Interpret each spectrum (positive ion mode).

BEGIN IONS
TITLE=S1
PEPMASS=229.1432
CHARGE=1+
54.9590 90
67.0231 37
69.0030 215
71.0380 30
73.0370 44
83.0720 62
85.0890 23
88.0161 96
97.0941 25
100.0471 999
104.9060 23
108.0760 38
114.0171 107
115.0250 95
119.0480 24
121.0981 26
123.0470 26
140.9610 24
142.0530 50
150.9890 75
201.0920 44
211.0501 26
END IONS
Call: Tentative composition C12H21O4+. This ion alone may not settle the call. Some main peaks are unassigned, so the spectrum may be mixed. Eluted at 51.2 min.

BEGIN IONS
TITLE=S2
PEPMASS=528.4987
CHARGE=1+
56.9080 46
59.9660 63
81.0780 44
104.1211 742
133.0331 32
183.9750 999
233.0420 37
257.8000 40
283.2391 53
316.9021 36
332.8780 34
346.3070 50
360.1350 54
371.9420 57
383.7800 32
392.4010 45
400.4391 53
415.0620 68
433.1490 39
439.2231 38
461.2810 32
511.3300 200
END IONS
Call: Tentative composition C32H66NO4+. Some main peaks are unassigned, so the spectrum may be mixed. Eluted at 51.3 min.

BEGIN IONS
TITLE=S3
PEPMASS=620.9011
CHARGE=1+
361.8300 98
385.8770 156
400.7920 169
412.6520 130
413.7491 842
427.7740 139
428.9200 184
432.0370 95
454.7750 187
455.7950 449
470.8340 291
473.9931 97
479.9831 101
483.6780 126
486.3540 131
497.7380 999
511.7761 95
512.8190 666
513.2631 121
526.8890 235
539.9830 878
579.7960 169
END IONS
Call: Likely inorganic or metal-containing ion. (p = 0.65). Eluted at 51.3 min.

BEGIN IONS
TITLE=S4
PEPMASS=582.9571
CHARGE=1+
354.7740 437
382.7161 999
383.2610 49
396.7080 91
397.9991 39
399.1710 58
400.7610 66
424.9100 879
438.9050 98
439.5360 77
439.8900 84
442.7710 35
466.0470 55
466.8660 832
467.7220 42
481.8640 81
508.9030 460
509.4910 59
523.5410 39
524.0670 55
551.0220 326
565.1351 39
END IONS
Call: Likely inorganic or metal-containing ion. (p = 0.65). Eluted at 51.3 min.

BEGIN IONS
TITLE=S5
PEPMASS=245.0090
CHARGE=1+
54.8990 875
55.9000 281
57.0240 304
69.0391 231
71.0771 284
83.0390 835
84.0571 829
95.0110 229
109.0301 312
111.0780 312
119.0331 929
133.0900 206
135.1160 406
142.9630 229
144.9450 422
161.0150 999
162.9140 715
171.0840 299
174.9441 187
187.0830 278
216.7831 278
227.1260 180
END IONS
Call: No annotation. Eluted at 51.3 min.

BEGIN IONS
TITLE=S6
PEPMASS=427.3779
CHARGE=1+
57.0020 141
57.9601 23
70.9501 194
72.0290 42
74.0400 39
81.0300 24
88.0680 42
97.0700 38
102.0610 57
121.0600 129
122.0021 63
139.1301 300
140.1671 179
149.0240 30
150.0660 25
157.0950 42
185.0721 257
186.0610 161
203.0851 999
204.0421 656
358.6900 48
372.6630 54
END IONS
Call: Tentative composition C26H51O4+. Eluted at 51.3 min.

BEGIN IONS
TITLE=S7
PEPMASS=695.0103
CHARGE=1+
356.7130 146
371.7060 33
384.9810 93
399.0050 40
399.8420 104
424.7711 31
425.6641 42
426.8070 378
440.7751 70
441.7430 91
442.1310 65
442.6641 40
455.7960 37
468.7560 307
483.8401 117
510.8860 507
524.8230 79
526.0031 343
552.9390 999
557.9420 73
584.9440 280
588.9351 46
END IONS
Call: Likely inorganic or metal-containing ion. (p = 0.65). Eluted at 51.3 min.

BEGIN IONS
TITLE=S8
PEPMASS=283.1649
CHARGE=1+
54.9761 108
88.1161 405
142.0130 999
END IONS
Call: Tentative composition C14H23N2O4+. A better scan would help confirm this. (p = 0.73). Eluted at 51.3 min.
Annotated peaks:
- 142.0130: C5H4NO4+ (C9H19N lost)
Chance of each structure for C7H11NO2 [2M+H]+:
- 1-morpholin-4-ylprop-2-en-1-one, C=CC(=O)N1CCOCC1: 0.24
- none of these: 0.76

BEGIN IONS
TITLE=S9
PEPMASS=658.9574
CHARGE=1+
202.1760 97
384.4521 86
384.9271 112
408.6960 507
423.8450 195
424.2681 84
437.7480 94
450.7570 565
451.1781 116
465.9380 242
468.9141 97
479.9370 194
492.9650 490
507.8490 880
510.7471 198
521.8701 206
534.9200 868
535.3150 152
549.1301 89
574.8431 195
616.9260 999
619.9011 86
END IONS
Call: Likely inorganic or metal-containing ion. (p = 0.65). Eluted at 51.3 min.

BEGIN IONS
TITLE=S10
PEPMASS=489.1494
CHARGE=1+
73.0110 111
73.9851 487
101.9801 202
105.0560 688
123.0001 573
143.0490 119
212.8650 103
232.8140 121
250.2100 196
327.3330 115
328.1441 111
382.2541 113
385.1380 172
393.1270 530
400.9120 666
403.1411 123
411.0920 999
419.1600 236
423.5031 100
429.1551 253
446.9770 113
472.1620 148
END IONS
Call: Unassigned. Eluted at 51.3 min.

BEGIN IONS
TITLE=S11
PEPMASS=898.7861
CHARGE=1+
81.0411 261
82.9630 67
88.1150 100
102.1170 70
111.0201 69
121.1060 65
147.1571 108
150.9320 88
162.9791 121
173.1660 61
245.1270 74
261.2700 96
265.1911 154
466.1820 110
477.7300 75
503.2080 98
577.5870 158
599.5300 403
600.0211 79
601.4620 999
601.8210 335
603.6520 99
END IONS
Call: Tentative composition C57H104NO6+. Some main peaks are unassigned, so the spectrum may be mixed. Eluted at 51.3 min.

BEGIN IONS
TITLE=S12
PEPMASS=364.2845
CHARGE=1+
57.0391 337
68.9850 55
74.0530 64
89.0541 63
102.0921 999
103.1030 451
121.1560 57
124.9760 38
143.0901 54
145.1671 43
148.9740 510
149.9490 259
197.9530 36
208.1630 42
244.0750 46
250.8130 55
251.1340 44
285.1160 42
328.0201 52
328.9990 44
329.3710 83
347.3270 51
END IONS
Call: Tentative composition C22H38NO3+. Some main peaks are unassigned, so the spectrum may be mixed. Eluted at 51.3 min.

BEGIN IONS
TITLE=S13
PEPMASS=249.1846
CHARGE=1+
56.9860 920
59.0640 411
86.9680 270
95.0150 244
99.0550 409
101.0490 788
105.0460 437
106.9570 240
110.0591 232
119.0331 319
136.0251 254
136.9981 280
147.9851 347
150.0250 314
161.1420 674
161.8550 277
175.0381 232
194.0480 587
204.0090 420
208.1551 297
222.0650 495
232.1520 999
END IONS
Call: Unknown. Eluted at 51.3 min.

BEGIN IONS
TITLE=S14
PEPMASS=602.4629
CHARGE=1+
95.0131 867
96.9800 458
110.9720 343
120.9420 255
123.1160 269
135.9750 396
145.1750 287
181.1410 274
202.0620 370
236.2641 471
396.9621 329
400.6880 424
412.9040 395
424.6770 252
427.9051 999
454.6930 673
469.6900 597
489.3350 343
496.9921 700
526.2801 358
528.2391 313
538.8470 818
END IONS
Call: Unassigned. Eluted at 51.3 min.

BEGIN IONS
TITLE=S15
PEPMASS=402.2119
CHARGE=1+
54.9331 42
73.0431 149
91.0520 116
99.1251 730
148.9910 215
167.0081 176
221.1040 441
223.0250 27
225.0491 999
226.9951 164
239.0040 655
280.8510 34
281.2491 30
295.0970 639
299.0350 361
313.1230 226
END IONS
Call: Likely siloxane background ion. A better scan would help confirm this. (p = 0.93). Eluted at 51.3 min.

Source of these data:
Organism: Homo sapiens
Acquired on: Orbitrap Eclipse
Sample: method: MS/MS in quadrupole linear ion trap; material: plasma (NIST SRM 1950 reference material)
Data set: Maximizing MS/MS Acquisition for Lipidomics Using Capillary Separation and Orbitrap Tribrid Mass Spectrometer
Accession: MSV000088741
